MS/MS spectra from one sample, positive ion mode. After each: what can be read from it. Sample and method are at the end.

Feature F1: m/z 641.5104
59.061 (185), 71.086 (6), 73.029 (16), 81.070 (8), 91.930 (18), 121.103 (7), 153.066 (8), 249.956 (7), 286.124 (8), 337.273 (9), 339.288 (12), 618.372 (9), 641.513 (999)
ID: Tentative composition C39H70NaO5+. Observed at 13.6 min.

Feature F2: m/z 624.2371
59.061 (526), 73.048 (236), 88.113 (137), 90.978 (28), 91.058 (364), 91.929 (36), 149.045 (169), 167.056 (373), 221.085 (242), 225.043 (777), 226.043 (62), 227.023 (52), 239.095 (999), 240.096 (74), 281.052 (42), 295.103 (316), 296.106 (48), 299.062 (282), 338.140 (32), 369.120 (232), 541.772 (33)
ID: Reads as siloxane background ion. Estimated probability 0.95. Observed at 13.6 min.

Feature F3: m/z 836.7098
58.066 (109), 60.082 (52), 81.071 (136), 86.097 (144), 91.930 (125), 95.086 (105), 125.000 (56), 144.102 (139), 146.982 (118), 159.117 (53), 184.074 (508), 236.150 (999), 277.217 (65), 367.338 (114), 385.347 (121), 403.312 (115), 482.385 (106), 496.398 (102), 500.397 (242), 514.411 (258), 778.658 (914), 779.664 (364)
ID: Small ions: 95.086 C7H11+, 86.097 C5H12N+, 81.071 C6H9+, 60.082 C3H10N+, 58.066 C3H8N+. No confident formula. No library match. Observed at 13.6 min.

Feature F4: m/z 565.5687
59.061 (152, C2H7N2+), 88.113 (34), 91.928 (62), 102.128 (34), 106.095 (28), 111.956 (32), 137.075 (31), 281.295 (179, C18H37N2+), 282.280 (999, C18H36NO+), 283.283 (32), 299.306 (144, C18H39N2O+), 309.328 (212, C20H41N2+), 310.311 (856, C20H40NO+), 311.315 (127), 327.337 (141, C20H43N2O+), 373.663 (34), 403.274 (36), 460.235 (31), 565.570 (395, C36H73N2O2+ (precursor))
ID: Likely N-[2-(hexadecanoylamino)ethyl]octadecanamide, CCCCCCCCCCCCCCCCCC(=O)NCCNC(=O)CCCCCCCCCCCCCCC or a close isomer (C36H72N2O2, [M+H]+). Estimated probability 0.73. Observed at 13.8 min.
Structure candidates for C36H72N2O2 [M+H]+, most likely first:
N-[2-(hexadecanoylamino)ethyl]octadecanamide, CCCCCCCCCCCCCCCCCC(=O)NCCNC(=O)CCCCCCCCCCCCCCC: 73%
something else: 27%

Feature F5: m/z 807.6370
59.061 (999, C2H7N2+), 82.054 (46), 86.097 (189, C5H12N+), 89.970 (45), 91.932 (100), 146.982 (103, C2H5NaO4P+), 184.074 (529)
ID: C45H89N2NaO6P+; most likely C45H89N2O6P as [M+Na]+. No structure assigned. Estimated probability 0.70. Observed at 13.9 min.

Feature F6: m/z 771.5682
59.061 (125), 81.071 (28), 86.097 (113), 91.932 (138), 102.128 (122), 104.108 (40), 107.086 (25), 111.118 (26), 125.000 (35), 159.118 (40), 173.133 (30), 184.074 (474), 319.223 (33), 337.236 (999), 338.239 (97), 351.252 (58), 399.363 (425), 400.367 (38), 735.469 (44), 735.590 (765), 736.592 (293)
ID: Mass differences fit HCl to 735.590. Small ions: 102.128 C6H16N+, 86.097 C5H12N+, 59.061 C2H7N2+. No confident formula. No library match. Observed at 13.9 min.

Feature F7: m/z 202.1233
145.089 (12), 146.096 (5), 173.084 (16), 174.092 (422, C11H12NO+ loss of C2H4), 175.095 (37), 202.123 (999, C13H16NO+ (precursor))
ID: [M+H]+ of C13H15NO; best candidate, uncertain: 6-ethoxy-2,4-dimethylquinoline, CCOc1ccc2nc(C)cc(C)c2c1. Estimated probability 0.67. Observed at 13.9 min.
Structure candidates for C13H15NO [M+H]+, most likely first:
6-ethoxy-2,4-dimethylquinoline, CCOc1ccc2nc(C)cc(C)c2c1: 67%
something else: 33%

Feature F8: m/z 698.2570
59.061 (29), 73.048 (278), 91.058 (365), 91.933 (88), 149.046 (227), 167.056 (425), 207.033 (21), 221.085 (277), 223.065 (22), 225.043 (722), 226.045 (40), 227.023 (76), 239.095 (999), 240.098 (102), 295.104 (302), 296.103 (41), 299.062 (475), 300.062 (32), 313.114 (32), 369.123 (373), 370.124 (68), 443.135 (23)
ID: Reads as siloxane background ion. Estimated probability 0.95. Observed at 14.0 min.

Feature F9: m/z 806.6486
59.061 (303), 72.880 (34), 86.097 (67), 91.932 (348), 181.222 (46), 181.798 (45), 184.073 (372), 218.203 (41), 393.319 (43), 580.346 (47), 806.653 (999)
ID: Small ions: 86.097 C5H12N+, 59.061 C2H7N2+. No confident formula. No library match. Observed at 14.0 min.

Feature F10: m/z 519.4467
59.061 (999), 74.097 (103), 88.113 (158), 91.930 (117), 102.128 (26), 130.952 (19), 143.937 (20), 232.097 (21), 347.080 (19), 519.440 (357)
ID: Small ions: 88.113 C5H14N+, 74.097 C4H12N+, 59.061 C2H7N2+. No confident formula. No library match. Observed at 14.1 min.

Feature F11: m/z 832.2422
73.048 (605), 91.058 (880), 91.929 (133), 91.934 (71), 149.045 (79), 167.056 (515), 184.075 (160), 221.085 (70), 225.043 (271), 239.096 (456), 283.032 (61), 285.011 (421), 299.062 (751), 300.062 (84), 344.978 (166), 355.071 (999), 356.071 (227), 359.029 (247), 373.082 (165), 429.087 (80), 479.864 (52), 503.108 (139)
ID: Reads as siloxane background ion. Estimated probability 0.95. Observed at 14.2 min.

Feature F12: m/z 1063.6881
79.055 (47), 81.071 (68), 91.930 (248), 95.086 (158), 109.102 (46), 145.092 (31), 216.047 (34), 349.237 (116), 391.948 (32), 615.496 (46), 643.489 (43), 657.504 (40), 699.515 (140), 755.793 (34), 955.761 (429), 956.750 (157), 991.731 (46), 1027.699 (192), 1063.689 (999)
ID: Small ions: 109.102 C8H13+, 95.086 C7H11+, 81.071 C6H9+, 79.055 C6H7+. No confident formula. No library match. Observed at 14.3 min.

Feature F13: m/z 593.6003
59.061 (74, C2H7N2+), 65.956 (14), 91.934 (66), 309.327 (245, C20H41N2+), 310.311 (999, C20H40NO+), 311.316 (133), 327.337 (116, C20H43N2O+), 593.601 (220, C38H77N2O2+ (precursor))
ID: Likely CCCCCCCCCCCCCCCCCC(=O)NCCNC(=O)CCCCCCCCCCCCCCCCC or a close isomer (C38H76N2O2, [M+H]+). Class: Fatty Acyls. Estimated probability 0.75. Observed at 14.3 min.
Structure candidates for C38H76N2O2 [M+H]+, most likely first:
CCCCCCCCCCCCCCCCCC(=O)NCCNC(=O)CCCCCCCCCCCCCCCCC: 75%
something else: 25%

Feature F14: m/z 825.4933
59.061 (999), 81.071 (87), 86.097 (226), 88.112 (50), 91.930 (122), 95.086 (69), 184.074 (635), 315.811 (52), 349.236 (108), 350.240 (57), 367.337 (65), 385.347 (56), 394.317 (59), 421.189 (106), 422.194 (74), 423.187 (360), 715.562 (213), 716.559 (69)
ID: Small ions: 95.086 C7H11+, 86.097 C5H12N+, 81.071 C6H9+, 59.061 C2H7N2+. No confident formula. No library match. Observed at 14.3 min.

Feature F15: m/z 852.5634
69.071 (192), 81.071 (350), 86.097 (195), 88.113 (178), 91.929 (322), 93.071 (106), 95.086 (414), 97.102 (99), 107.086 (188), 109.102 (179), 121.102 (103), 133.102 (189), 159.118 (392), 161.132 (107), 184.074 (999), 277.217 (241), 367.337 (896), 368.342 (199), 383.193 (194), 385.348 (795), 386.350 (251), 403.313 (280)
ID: Small ions: 159.118 C12H15+, 133.102 C10H13+, 121.102 C9H13+, 109.102 C8H13+, 107.086 C8H11+, 97.102 C7H13+, 95.086 C7H11+, 93.071 C7H9+, 88.113 C5H14N+, 86.097 C5H12N+, 81.071 C6H9+, 69.071 C5H9+. No confident formula. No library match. Observed at 14.4 min.

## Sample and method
Organism or sample type: Homo sapiens
Instrument: Q-Exactive
Preparation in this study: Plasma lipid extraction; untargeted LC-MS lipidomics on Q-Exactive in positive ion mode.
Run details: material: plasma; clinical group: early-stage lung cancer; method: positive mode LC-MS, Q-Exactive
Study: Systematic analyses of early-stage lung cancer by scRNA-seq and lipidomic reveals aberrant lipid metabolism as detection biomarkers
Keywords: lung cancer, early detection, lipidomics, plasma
